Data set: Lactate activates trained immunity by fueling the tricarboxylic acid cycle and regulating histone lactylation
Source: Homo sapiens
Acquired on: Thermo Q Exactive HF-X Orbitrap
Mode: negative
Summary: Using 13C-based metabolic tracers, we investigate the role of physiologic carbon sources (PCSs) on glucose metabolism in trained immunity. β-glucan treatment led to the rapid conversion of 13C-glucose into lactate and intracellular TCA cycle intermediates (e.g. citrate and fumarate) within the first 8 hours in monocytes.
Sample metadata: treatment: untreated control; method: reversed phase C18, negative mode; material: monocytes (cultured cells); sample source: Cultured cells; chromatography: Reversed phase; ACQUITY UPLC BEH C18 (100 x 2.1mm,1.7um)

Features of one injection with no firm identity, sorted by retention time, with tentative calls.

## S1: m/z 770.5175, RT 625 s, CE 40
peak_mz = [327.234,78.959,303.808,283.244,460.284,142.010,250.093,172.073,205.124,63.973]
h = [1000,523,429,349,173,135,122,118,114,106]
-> Best ion formula, uncertain: C45H73NO7P-.
Peak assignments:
- m/z 460.284 C23H43NO6P-
- m/z 327.234 C22H31O2-
- m/z 283.244 C21H31-
- m/z 205.124 C13H17O2-
- m/z 78.959 O3P-
Possible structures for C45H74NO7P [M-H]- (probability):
- 9% CCC=CCC=CCC=CCC=CCC=CCC=CCCC(=O)NCCOP(=O)(O)OCC(O)COC=CCCCCCCC=CCC=CCCCCC
- 91% not listed

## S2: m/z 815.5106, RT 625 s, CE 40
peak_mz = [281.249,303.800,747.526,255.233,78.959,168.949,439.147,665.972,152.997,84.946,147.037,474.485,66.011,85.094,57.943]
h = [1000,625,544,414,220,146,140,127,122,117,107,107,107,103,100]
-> Best ion formula, uncertain: C41H77NaO12P-.
Peak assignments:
- m/z 281.249 C18H33O2-
- m/z 255.233 C16H31O2-
- m/z 78.959 O3P-
- m/z 66.011 C4H2O-•

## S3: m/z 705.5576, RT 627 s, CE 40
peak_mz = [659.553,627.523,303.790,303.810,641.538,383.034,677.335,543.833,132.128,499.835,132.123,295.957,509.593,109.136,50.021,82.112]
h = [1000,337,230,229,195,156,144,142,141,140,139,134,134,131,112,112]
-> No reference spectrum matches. Formula candidates: C38H78N2O7P- (score 0.09, explains 34%). Mass differences fit CH2O2 + H2O to 641.538.

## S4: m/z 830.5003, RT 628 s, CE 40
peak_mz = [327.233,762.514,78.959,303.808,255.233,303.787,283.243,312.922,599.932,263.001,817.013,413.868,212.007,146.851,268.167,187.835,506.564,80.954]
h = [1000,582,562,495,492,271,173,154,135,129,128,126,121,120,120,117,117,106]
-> Best ion formula, uncertain: C46H73NO10P-. A better scan would help confirm this.

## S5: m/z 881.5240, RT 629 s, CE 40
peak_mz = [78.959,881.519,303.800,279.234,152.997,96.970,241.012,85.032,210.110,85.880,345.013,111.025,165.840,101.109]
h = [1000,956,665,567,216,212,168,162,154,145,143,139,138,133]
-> The ion is C47H78O13P-.
Peak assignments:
- m/z 881.519 C47H78O13P- precursor
- m/z 279.234 C18H31O2-
- m/z 241.012 C6H10O8P-
- m/z 152.997 C3H6O5P-
- m/z 96.970 H2O4P-
- m/z 78.959 O3P-

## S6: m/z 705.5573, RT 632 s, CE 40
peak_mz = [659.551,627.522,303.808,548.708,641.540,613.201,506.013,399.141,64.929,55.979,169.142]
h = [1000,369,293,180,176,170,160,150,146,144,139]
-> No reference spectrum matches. Formula candidates: C40H73N4O6- (score 0.08, explains 38%). Mass differences fit CH2O2 + H2O to 641.540.

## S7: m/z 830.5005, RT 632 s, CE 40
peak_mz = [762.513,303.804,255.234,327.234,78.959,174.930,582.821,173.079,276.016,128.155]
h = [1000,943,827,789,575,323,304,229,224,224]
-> A weak lead: PS 40:8, C46H74NO10P, [M-H]-. A better scan would help confirm this.
Peak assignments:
- m/z 327.234 C22H31O2-
- m/z 255.234 C16H31O2-
- m/z 78.959 O3P-

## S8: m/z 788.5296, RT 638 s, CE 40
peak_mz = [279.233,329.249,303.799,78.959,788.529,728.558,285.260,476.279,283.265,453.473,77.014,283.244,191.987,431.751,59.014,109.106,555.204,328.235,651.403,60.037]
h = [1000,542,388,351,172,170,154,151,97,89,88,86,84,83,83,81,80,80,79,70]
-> Ion C45H75NO8P-, likely [M-H]- of C45H76NO8P; structure open. Likely class: Glycerophospholipids.
Peak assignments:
- m/z 788.529 C45H75NO8P- precursor
- m/z 651.403 C36H60O8P-
- m/z 476.279 C23H43NO7P-
- m/z 329.249 C22H33O2-
- m/z 285.260 C21H33-
- m/z 283.265 C18H35O2-
- m/z 283.244 C21H31-
- m/z 279.233 C18H31O2-
- m/z 78.959 O3P-
- m/z 59.014 C2H3O2-

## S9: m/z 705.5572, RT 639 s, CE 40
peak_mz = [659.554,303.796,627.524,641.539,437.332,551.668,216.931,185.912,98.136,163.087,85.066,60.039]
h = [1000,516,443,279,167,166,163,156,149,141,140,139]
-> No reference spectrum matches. Formula: undetermined. Mass differences fit CH2O2 + H2O to 641.539.

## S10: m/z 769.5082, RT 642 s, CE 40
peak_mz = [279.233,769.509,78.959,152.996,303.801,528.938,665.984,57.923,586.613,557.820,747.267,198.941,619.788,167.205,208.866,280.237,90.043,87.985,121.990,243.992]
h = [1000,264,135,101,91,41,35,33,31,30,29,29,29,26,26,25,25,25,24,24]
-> Best ion formula, uncertain: C40H75NaO10P-. Likely class: Glycerophospholipids. Another ion of the same compound would help confirm this.
Peak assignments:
- m/z 769.509 C40H75NaO10P- precursor
- m/z 279.233 C18H31O2-
- m/z 78.959 O3P-

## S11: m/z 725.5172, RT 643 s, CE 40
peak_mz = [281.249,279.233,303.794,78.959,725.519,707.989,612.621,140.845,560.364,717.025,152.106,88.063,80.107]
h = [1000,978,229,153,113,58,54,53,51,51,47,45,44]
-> Ion C41H74O8P-, likely [M-H]- of C41H75O8P; structure open. Likely class: Glycerophospholipids. A better scan would help confirm this.
Peak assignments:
- m/z 725.519 C41H74O8P- precursor
- m/z 281.249 C18H33O2-
- m/z 279.233 C18H31O2-
- m/z 78.959 O3P-
Possible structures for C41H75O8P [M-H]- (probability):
- 8% CCCCCC=CCC=CCCCCCCCC(=O)OCC(COP(=O)(O)OCC)OC(=O)CCCCCCCC=CCCCCCCCC (in silico)
- 92% not listed

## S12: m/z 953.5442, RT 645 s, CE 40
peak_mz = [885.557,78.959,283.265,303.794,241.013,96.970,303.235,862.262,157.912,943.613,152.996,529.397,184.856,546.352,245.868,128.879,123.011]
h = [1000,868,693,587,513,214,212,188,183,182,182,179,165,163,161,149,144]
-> Best ion formula, uncertain: C48H83NaO15P-. Likely class: Glycerophospholipids. Another ion of the same compound would help confirm this.
Peak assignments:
- m/z 546.352 C32H51O5P-•
- m/z 303.235 C20H31O2-
- m/z 283.265 C18H35O2-
- m/z 96.970 H2O4P-
- m/z 78.959 O3P-

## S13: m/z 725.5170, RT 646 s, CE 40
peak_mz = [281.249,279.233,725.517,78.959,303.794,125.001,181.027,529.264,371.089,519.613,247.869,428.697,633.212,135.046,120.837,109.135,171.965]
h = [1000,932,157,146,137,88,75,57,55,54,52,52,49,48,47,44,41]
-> Ion C41H74O8P-, likely [M-H]- of C41H75O8P; structure open. Likely class: Glycerophospholipids. A better scan would help confirm this.
Peak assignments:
- m/z 725.517 C41H74O8P- precursor
- m/z 281.249 C18H33O2-
- m/z 279.233 C18H31O2-
- m/z 181.027 C5H10O5P-
- m/z 135.046 C8H7O2-
- m/z 125.001 C2H6O4P-
- m/z 78.959 O3P-
Possible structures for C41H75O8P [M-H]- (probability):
- 8% CCCCCC=CCC=CCCCCCCCC(=O)OCC(COP(=O)(O)OCC)OC(=O)CCCCCCCC=CCCCCCCCC (in silico)
- 92% not listed

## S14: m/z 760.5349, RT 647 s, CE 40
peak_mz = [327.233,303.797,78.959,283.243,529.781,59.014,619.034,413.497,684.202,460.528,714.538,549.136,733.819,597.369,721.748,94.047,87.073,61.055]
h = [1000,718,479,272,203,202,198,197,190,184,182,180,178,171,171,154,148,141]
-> The ion is C44H75NO7P-. A better scan would help confirm this.

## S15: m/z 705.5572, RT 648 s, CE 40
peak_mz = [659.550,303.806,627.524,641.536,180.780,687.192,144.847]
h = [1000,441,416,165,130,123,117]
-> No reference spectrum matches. Formula: undetermined. Mass differences fit CH2O2 to 659.550, CH2O2 + H2O to 641.536.

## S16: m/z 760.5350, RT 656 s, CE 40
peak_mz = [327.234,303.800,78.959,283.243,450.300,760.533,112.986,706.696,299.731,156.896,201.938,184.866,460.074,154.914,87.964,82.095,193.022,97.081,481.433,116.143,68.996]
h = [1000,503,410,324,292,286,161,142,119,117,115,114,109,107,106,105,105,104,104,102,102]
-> Best ion formula, uncertain: C44H75NO7P-.
Peak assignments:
- m/z 760.533 C44H75NO7P- precursor
- m/z 450.300 C22H45NO6P-
- m/z 327.234 C22H31O2-
- m/z 283.243 C21H31-
- m/z 78.959 O3P-

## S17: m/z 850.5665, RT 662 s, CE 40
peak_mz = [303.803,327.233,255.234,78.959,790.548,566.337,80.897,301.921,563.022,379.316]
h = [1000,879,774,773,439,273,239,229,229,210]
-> The ion is C47H81NO10P-.

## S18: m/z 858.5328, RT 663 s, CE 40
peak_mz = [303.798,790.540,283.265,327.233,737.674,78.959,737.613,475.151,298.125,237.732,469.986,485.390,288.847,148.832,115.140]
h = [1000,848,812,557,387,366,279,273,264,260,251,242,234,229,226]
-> Best ion formula, uncertain: C48H77NO10P-. A better scan would help confirm this.

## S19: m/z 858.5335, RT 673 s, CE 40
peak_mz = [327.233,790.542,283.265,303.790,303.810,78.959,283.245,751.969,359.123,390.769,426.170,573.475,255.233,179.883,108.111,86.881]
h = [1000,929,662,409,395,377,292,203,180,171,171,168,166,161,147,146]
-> Ion C48H77NO10P-, likely [M+HCOO]- of C47H76NO8P; structure open.
Peak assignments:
- m/z 573.475 C33H65O7-
- m/z 327.233 C22H31O2-
- m/z 283.265 C18H35O2-
- m/z 255.233 C16H31O2-
- m/z 78.959 O3P-
